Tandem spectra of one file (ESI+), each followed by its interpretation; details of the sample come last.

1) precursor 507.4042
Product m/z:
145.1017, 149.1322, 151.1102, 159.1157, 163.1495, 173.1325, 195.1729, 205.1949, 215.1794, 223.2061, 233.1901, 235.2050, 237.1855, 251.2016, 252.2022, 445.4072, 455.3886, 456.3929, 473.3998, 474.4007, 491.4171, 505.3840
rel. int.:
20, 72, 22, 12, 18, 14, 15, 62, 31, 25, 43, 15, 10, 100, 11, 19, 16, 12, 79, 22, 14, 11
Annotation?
Ion formula probably C31H55O5+. A better scan would help confirm this. Retention 349 s.

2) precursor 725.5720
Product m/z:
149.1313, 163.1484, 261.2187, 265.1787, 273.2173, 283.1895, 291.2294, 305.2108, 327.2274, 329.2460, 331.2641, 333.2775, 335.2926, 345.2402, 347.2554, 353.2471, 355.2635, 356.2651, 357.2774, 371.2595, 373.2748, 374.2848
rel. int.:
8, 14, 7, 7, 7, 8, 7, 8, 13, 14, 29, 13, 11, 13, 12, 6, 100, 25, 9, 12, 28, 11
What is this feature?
Likely cholic acid-C22:3, CCC=CCC=CCC=CCCCCCCCCCCCC(=O)OC1CCC2(C)C(C1)CC(O)C1C2CC(O)C2(C)C(C(C)CCC(=O)O)CCC12 or a close isomer (C46H76O6, [M+H]+). Retention 351 s.

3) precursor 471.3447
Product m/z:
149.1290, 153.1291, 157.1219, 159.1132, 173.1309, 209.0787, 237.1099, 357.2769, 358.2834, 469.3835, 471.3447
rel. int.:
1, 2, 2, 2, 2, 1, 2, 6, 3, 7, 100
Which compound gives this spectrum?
Ion formula probably C28H48NaO4+. Estimated probability 0.64. Retention 353 s.
Fragment ions: 157.1219 C9H17O2+; 209.0787 C9H14NaO4+; 237.1099 C11H18NaO4+; 357.2769 C22H38NaO2+; 471.3447 C28H48NaO4+ precursor
Structure candidates for C28H48O4 [M+Na]+, most likely first: Typhasterol, CC(C)C(C)C(O)C(O)C(C)C1CCC2C3CC(=O)C4CC(O)CCC4(C)C3CCC12C, p=0.15; something else, p=0.85

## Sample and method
Instrument: maXis
This injection: run type: standard; material: synthetic acyl ester mixture with fatty acid C22:3; method: LC-MS/MS, maXis Q-ToF, positive mode
Study: Synthetic mixtures of acyl esters
